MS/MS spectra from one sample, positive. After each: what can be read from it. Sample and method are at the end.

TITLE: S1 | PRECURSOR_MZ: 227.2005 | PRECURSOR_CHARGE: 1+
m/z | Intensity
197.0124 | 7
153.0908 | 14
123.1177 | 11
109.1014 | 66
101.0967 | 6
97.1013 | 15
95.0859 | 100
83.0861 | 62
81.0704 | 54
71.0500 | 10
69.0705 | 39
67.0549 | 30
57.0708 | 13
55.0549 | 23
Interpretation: Ion C14H27O2+, likely [M+H]+ of C14H26O2; structure open. Retention 590 s.
Possible structures for C14H26O2 [M+H]+ (probability): 0.06 oxacyclopentadecan-8-one, O=C1CCCCCCCOCCCCCC1; 0.05 14-hydroxytetradec-9-en-2-one, CC(=O)CCCCCCC=CCCCCO; 0.04 tetradeca-5,9-diene-1,14-diol, OCCCCC=CCCC=CCCCCO; 0.85 none of these
Annotated peaks: 123.1177 = C9H15+; 109.1014 = C8H13+; 101.0967 = C6H13O+; 97.1013 = C7H13+; 95.0859 = C7H11+; 83.0861 = C6H11+; 81.0704 = C6H9+; 71.0500 = C4H7O+; 69.0705 = C5H9+; 67.0549 = C5H7+; 57.0708 = C4H9+; 55.0549 = C4H7+

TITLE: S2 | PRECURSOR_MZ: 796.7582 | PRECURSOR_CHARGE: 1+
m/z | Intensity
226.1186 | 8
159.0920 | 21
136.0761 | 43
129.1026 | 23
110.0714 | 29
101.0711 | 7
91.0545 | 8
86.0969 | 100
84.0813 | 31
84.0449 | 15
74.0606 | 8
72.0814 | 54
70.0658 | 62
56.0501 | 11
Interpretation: By mass alone: 159.0920 C10H11N2+, 136.0761 C8H10NO+, 129.1026 C6H13N2O+, 110.0714 C5H8N3+, 101.0711 C4H9N2O+, 91.0545 C7H7+, 86.0969 C5H12N+, 84.0813 C5H10N+, 84.0449 C4H6NO+, 74.0606 C3H8NO+. Often a marker: 159.0920 (tryptophan immonium), 136.0761 (tyrosine immonium), 110.0714 (histidine immonium); isomers are possible. No formula scored well. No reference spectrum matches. Retention 525 s.

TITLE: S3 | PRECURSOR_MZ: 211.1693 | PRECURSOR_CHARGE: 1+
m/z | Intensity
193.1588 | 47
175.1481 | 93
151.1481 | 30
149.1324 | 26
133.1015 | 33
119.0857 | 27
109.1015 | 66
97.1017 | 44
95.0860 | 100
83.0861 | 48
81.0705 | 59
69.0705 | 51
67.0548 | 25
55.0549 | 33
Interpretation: Likely the lipid FA 13:1;O (C13H24O3, [M+H-H2O]+). Retention 661 s.
Annotated peaks: 193.1588 = C13H21O+ (H2O lost); 175.1481 = C13H19+ (2 H2O lost); 151.1481 = C11H19+ (C2H4O2 lost); 149.1324 = C11H17+ (C2H6O2 lost); 133.1015 = C10H13+ (C3H10O2 lost); 109.1015 = C8H13+; 97.1017 = C7H13+; 95.0860 = C7H11+; 83.0861 = C6H11+; 81.0705 = C6H9+; 69.0705 = C5H9+; 67.0548 = C5H7+; 55.0549 = C4H7+

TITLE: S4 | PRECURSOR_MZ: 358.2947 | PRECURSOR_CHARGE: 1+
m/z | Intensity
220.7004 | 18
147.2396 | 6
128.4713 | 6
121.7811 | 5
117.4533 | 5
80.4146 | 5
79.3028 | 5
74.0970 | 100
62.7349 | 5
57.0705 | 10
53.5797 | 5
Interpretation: Ion formula probably C20H40NO4+. Retention 607 s.
Annotated peaks: 74.0970 = C4H12N+; 57.0705 = C4H9+

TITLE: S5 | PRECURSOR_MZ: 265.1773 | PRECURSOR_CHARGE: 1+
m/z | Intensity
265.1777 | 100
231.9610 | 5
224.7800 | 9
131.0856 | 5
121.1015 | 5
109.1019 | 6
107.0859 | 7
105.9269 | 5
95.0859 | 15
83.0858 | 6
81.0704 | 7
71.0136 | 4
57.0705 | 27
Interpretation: By mass alone: 95.0859 C7H11+, 83.0858 C6H11+, 81.0704 C6H9+. No formula scored well. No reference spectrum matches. Retention 657 s.

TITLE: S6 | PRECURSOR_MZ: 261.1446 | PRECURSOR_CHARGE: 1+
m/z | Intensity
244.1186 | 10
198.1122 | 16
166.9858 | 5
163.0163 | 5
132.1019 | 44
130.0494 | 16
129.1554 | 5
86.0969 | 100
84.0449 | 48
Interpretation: Tentatively 2-[[(4S)-4-amino-4-carboxybutanoyl]amino]hexanoic acid, CCCCC(NC(=O)CCC(N)C(=O)O)C(=O)O or a related isomer (C11H20N2O5, [M+H]+). Class: Carboxylic acids and derivatives. Retention 604 s.
Possible structures for C11H20N2O5 [M+H]+ (probability): 0.30 gamma-Glutamylleucine, CC(C)CC(NC(=O)CCC(N)C(=O)O)C(=O)O; 0.15 gamma-Glu-Ile, CCC(C)C(NC(=O)CCC(N)C(=O)O)C(=O)O; 0.08 2-[[(4S)-4-amino-4-carboxybutanoyl]amino]hexanoic acid, CCCCC(NC(=O)CCC(N)C(=O)O)C(=O)O; 0.47 none of these
Annotated peaks: 244.1186 = C11H18NO5+ (NH3 lost); 198.1122 = C10H16NO3+ (CH5NO2 lost); 132.1019 = C6H14NO2+; 130.0494 = C5H8NO3+; 86.0969 = C5H12N+; 84.0449 = C4H6NO+

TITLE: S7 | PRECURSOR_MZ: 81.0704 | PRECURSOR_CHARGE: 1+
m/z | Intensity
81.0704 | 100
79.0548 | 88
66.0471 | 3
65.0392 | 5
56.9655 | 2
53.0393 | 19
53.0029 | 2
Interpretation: Neutral losses: C2H4 to 53.0393. By mass alone: 79.0548 C6H7+. No formula scored well. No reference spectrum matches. Retention 660 s.

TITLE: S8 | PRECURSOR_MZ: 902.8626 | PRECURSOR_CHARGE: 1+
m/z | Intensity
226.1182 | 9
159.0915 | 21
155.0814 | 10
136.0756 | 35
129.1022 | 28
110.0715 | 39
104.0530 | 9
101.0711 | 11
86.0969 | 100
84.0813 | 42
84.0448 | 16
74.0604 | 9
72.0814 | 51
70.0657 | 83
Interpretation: By mass alone: 159.0915 C10H11N2+, 155.0814 C7H11N2O2+, 136.0756 C8H10NO+, 129.1022 C6H13N2O+, 110.0715 C5H8N3+, 101.0711 C4H9N2O+, 86.0969 C5H12N+, 84.0813 C5H10N+, 84.0448 C4H6NO+, 74.0604 C3H8NO+. Often a marker: 159.0915 (tryptophan immonium), 136.0756 (tyrosine immonium), 110.0715 (histidine immonium); isomers are possible. No formula scored well. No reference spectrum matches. Retention 497 s.

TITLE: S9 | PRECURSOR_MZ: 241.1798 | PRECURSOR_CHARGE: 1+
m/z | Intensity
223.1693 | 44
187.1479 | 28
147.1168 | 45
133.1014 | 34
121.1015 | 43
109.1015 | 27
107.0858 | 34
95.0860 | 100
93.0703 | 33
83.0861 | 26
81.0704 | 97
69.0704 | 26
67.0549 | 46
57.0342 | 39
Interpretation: Ion formula probably C14H25O3+. This spectrum alone may not be enough to confirm it. Retention 548 s.
Annotated peaks: 223.1693 = C14H23O2+ (H2O lost); 187.1479 = C14H19+ (3 H2O lost); 147.1168 = C11H15+ (C3H10O3 lost); 121.1015 = C9H13+; 109.1015 = C8H13+; 107.0858 = C8H11+; 95.0860 = C7H11+; 93.0703 = C7H9+; 83.0861 = C6H11+; 81.0704 = C6H9+; 69.0704 = C5H9+; 67.0549 = C5H7+; 57.0342 = C3H5O+

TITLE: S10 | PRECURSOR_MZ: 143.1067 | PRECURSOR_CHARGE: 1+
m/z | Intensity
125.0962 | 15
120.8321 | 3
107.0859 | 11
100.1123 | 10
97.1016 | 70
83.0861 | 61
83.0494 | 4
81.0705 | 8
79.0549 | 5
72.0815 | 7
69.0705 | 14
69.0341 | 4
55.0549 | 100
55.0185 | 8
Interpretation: Tentatively gamma-Octanolactone, CCCCC1CCC(=O)O1 or a related isomer (C8H14O2, [M+H]+). Class: Lactones. Retention 659 s.
Possible structures for C8H14O2 [M+H]+ (probability): 0.49 gamma-Octanolactone, CCCCC1CCC(=O)O1; 0.17 CCCC1CCCC(=O)O1; 0.34 none of these
Annotated peaks: 125.0962 = C8H13O+ (H2O lost); 107.0859 = C8H11+ (2 H2O lost); 97.1016 = C7H13+ (CH2O2 lost); 83.0861 = C6H11+ (C2H4O2 lost); 81.0705 = C6H9+ (C2H6O2 lost); 79.0549 = C6H7+ (C2H8O2 lost); 69.0705 = C5H9+ (C3H6O2 lost); 69.0341 = C4H5O+ (C4H10O lost); 55.0549 = C4H7+ (C4H8O2 lost); 55.0185 = C3H3O+ (C5H12O lost)

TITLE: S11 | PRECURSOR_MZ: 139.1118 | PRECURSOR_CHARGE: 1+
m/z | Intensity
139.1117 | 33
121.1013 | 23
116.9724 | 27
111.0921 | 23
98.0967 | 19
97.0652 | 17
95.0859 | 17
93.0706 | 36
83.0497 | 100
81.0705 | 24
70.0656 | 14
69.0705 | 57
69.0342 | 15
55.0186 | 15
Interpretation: Neutral losses: H2O to 121.1013, C3H6 to 97.0652, C2H6O to 93.0706, C4H8 to 83.0497. By mass alone: 121.1013 C9H13+, 111.0921 C6H11N2+, 98.0967 C6H12N+, 97.0652 C6H9O+, 95.0859 C7H11+, 83.0497 C5H7O+, 70.0656 C4H8N+. No formula scored well. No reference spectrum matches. Retention 485 s.

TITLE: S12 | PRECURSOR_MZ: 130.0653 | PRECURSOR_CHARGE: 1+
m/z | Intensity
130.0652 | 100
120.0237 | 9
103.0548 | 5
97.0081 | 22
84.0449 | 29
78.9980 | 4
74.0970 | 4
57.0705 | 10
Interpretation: Ion formula probably C9H8N+. Retention 515 s.

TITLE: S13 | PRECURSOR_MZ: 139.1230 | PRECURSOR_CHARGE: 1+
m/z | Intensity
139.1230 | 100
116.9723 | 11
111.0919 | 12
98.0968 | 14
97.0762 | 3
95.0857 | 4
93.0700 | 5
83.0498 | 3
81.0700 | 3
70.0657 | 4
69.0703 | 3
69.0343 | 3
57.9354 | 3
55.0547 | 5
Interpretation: Ion formula probably C8H15N2+. Retention 673 s.
Annotated peaks: 139.1230 = C8H15N2+ precursor; 111.0919 = C6H11N2+ (C2H4 lost); 98.0968 = C6H12N+ (C2H3N lost); 97.0762 = C5H9N2+ (C3H6 lost); 95.0857 = C7H11+ (CH4N2 lost); 93.0700 = C7H9+ (CH6N2 lost); 81.0700 = C6H9+ (C2H6N2 lost); 70.0657 = C4H8N+ (C4H7N lost); 69.0703 = C5H9+ (C3H6N2 lost); 55.0547 = C4H7+ (C4H8N2 lost)

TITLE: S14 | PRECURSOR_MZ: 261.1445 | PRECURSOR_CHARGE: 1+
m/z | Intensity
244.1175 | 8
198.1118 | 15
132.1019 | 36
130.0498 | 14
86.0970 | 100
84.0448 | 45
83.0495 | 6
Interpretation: Tentatively 2-[[(4S)-4-amino-4-carboxybutanoyl]amino]hexanoic acid, CCCCC(NC(=O)CCC(N)C(=O)O)C(=O)O or a related isomer (C11H20N2O5, [M+H]+). Class: Carboxylic acids and derivatives. Retention 487 s.
Possible structures for C11H20N2O5 [M+H]+ (probability): 0.30 gamma-Glutamylleucine, CC(C)CC(NC(=O)CCC(N)C(=O)O)C(=O)O; 0.15 gamma-Glu-Ile, CCC(C)C(NC(=O)CCC(N)C(=O)O)C(=O)O; 0.08 2-[[(4S)-4-amino-4-carboxybutanoyl]amino]hexanoic acid, CCCCC(NC(=O)CCC(N)C(=O)O)C(=O)O; 0.47 none of these
Annotated peaks: 244.1175 = C11H18NO5+ (NH3 lost); 198.1118 = C10H16NO3+ (CH5NO2 lost); 132.1019 = C6H14NO2+; 130.0498 = C5H8NO3+; 86.0970 = C5H12N+; 84.0448 = C4H6NO+; 83.0495 = C5H7O+

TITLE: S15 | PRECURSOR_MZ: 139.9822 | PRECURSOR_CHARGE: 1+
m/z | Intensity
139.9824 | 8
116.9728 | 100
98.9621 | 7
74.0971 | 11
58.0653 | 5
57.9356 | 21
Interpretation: Reads as inorganic or metal-containing ion. Retention 527 s.

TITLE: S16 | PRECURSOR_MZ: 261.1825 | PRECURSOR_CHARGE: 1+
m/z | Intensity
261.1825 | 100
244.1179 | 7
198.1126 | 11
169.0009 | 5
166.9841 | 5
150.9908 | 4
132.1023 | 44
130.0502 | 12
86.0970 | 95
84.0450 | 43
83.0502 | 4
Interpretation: By mass alone: 132.1023 C6H14NO2+, 130.0502 C5H8NO3+, 86.0970 C5H12N+. Often a marker: 86.0970 (leucine or isoleucine immonium); isomers are possible. No formula scored well. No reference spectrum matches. Retention 622 s.

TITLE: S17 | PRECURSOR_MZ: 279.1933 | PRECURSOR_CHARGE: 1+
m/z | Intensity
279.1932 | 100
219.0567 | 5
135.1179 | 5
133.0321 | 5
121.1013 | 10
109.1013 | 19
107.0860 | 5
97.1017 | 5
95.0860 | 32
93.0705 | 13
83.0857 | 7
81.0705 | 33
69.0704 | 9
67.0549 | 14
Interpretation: Ion formula probably C15H28NaO3+. Retention 632 s.
Annotated peaks: 279.1932 = C15H28NaO3+ precursor; 135.1179 = C10H15+; 121.1013 = C9H13+; 109.1013 = C8H13+; 107.0860 = C8H11+; 97.1017 = C7H13+; 95.0860 = C7H11+; 93.0705 = C7H9+; 83.0857 = C6H11+; 81.0705 = C6H9+; 69.0704 = C5H9+; 67.0549 = C5H7+

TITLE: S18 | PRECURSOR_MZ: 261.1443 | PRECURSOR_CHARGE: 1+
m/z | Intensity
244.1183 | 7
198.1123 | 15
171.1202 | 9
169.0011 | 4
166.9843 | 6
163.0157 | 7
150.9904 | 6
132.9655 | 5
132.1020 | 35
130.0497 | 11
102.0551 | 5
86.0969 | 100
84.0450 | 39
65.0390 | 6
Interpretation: Tentatively 2-[[(4S)-4-amino-4-carboxybutanoyl]amino]hexanoic acid, CCCCC(NC(=O)CCC(N)C(=O)O)C(=O)O or a related isomer (C11H20N2O5, [M+H]+). Class: Carboxylic acids and derivatives. Retention 531 s.
Possible structures for C11H20N2O5 [M+H]+ (probability): 0.30 gamma-Glutamylleucine, CC(C)CC(NC(=O)CCC(N)C(=O)O)C(=O)O; 0.15 gamma-Glu-Ile, CCC(C)C(NC(=O)CCC(N)C(=O)O)C(=O)O; 0.08 2-[[(4S)-4-amino-4-carboxybutanoyl]amino]hexanoic acid, CCCCC(NC(=O)CCC(N)C(=O)O)C(=O)O; 0.47 none of these
Annotated peaks: 244.1183 = C11H18NO5+ (NH3 lost); 198.1123 = C10H16NO3+ (CH5NO2 lost); 132.1020 = C6H14NO2+; 130.0497 = C5H8NO3+; 102.0551 = C4H8NO2+; 86.0969 = C5H12N+; 84.0450 = C4H6NO+; 65.0390 = C5H5+

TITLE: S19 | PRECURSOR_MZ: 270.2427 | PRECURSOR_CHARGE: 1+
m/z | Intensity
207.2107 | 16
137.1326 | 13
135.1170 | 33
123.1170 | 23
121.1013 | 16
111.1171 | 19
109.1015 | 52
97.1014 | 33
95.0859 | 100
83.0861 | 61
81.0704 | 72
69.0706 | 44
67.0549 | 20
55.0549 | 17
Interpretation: Ion C16H32NO2+, likely [M+NH4]+ of C16H28O2; structure open. Retention 653 s.
Annotated peaks: 207.2107 = C15H27+ (CH5NO2 lost); 137.1326 = C10H17+; 135.1170 = C10H15+; 123.1170 = C9H15+; 121.1013 = C9H13+; 111.1171 = C8H15+; 109.1015 = C8H13+; 97.1014 = C7H13+; 95.0859 = C7H11+; 83.0861 = C6H11+; 81.0704 = C6H9+; 69.0706 = C5H9+; 67.0549 = C5H7+; 55.0549 = C4H7+

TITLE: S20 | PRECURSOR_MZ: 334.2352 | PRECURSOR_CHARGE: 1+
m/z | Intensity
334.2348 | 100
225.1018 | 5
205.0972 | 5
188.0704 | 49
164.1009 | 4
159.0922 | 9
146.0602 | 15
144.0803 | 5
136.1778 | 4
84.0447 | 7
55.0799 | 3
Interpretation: By mass alone: 84.0447 C4H6NO+. No formula scored well. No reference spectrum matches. Retention 512 s.

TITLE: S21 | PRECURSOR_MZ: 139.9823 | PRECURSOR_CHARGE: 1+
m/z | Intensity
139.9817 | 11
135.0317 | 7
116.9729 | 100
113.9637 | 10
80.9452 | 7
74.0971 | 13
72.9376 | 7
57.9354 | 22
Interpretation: Reads as inorganic or metal-containing ion. Retention 492 s.

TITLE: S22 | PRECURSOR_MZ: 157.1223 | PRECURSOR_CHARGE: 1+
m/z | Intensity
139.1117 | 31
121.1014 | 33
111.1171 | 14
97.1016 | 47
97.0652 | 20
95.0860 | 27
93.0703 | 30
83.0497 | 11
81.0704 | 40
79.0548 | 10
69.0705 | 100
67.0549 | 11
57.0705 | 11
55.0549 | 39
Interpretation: Tentatively Delta-nonalactone, CCCCC1CCCC(=O)O1 or a related isomer (C9H16O2, [M+H]+). Class: Lactones. Retention 660 s.
Possible structures for C9H16O2 [M+H]+ (probability): 0.28 Delta-nonalactone, CCCCC1CCCC(=O)O1; 0.14 -Nonanolactone, CCCCCC1CCC(=O)O1; 0.05 3-Methyl-4-octanolide, CCCCC1OC(=O)CC1C; 0.03 4-Hydroxynonenal, CCCCCC(O)C=CC=O; 0.50 none of these
Annotated peaks: 139.1117 = C9H15O+ (H2O lost); 121.1014 = C9H13+ (2 H2O lost); 111.1171 = C8H15+ (CH2O2 lost); 97.1016 = C7H13+ (C2H4O2 lost); 97.0652 = C6H9O+ (C3H8O lost); 95.0860 = C7H11+ (C2H6O2 lost); 93.0703 = C7H9+ (C2H8O2 lost); 83.0497 = C5H7O+ (C4H10O lost); 81.0704 = C6H9+ (C3H8O2 lost); 79.0548 = C6H7+ (C3H10O2 lost); 69.0705 = C5H9+ (C4H8O2 lost); 67.0549 = C5H7+ (C4H10O2 lost); 57.0705 = C4H9+; 55.0549 = C4H7+

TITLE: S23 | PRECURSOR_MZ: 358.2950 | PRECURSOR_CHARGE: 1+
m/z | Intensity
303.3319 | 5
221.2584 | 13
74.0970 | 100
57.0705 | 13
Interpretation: Ion formula probably C20H40NO4+. Retention 488 s.
Annotated peaks: 74.0970 = C4H12N+; 57.0705 = C4H9+

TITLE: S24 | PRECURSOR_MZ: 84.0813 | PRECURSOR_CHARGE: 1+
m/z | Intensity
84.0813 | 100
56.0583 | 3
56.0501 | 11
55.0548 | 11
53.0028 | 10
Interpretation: Ion formula probably C5H10N+. Retention 638 s.
Possible structures for C5H9N [M+H]+ (probability): 0.10 2-methyl-1-azabicyclo[1.1.1]pentane, CC1C2CN1C2; 0.07 1,2,3,6-Tetrahydropyridine, C1=CCNCC1; 0.05 2-Methylbutyronitrile, CCC(C)C#N; 0.78 none of these
Annotated peaks: 84.0813 = C5H10N+ precursor; 56.0501 = C3H6N+ (C2H4 lost); 55.0548 = C4H7+ (CH3N lost)

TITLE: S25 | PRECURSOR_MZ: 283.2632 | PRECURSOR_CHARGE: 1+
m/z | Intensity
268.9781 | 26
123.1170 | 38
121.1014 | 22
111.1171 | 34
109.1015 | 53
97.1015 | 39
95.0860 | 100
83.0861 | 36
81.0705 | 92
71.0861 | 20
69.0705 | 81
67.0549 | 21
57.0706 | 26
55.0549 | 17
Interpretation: Ion C18H35O2+, likely [M+H]+ of C18H34O2; structure open. Retention 652 s.
Annotated peaks: 123.1170 = C9H15+; 121.1014 = C9H13+; 111.1171 = C8H15+; 109.1015 = C8H13+; 97.1015 = C7H13+; 95.0860 = C7H11+; 83.0861 = C6H11+; 81.0705 = C6H9+; 71.0861 = C5H11+; 69.0705 = C5H9+; 67.0549 = C5H7+; 57.0706 = C4H9+; 55.0549 = C4H7+

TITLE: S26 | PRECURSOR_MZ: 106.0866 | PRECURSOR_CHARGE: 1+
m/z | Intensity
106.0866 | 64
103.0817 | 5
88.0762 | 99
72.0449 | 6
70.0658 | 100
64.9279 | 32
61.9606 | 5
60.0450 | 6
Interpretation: [M+H]+ of C4H11NO2, probably Diethanolamine, OCCNCCO. Class: Organonitrogen compounds. Retention 637 s.
Possible structures for C4H11NO2 [M+H]+ (probability): 0.87 Diethanolamine, OCCNCCO; 0.13 none of these
Annotated peaks: 106.0866 = C4H12NO2+ precursor; 88.0762 = C4H10NO+ (H2O lost); 72.0449 = C3H6NO+ (CH6O lost); 70.0658 = C4H8N+ (2 H2O lost); 60.0450 = C2H6NO+ (C2H6O lost)

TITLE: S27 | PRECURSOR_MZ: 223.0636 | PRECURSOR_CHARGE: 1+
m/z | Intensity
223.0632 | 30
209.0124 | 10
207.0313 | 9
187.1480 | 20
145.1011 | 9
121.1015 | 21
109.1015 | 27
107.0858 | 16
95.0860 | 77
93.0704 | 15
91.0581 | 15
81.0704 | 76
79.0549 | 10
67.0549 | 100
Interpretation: By mass alone: 107.0858 C8H11+, 95.0860 C7H11+, 93.0704 C7H9+, 81.0704 C6H9+. No formula scored well. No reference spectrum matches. Retention 610 s.

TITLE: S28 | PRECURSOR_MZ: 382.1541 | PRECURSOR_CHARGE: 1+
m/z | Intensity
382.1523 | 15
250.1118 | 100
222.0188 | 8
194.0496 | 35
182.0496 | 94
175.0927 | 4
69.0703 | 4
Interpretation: [M+H]+ of C16H23N5O4S, probably CSc1nc(NCC=C(C)C)c2ncn(C3OC(CO)C(O)C3O)c2n1. Class: Purine nucleosides. Retention 487 s.
Possible structures for C16H23N5O4S [M+H]+ (probability): 0.78 CSc1nc(NCC=C(C)C)c2ncn(C3OC(CO)C(O)C3O)c2n1; 0.22 none of these
Annotated peaks: 382.1523 = C16H24N5O4S+ precursor; 250.1118 = C11H16N5S+ (piece *n1cnc2c(NCC=C(C)C)nc(SC)nc21); 194.0496 = C7H8N5S+; 182.0496 = C6H8N5S+

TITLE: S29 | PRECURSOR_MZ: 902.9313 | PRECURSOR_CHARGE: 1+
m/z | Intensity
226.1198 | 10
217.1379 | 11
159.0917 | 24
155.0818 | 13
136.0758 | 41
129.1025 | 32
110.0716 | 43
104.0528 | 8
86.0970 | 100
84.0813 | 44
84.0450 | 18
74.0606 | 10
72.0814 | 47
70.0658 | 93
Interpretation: By mass alone: 159.0917 C10H11N2+, 155.0818 C7H11N2O2+, 136.0758 C8H10NO+, 129.1025 C6H13N2O+, 110.0716 C5H8N3+, 86.0970 C5H12N+, 84.0813 C5H10N+, 74.0606 C3H8NO+. Often a marker: 159.0917 (tryptophan immonium), 136.0758 (tyrosine immonium), 110.0716 (histidine immonium); isomers are possible. No formula scored well. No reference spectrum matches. Retention 643 s.

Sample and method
Species: Synechococcus elongatus
Acquired on: Q Exactive HF
Preparation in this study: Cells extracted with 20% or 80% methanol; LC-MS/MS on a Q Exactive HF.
Sample metadata: extract: 20% methanol; strain: PCC 7942; genotype: wild type
Study: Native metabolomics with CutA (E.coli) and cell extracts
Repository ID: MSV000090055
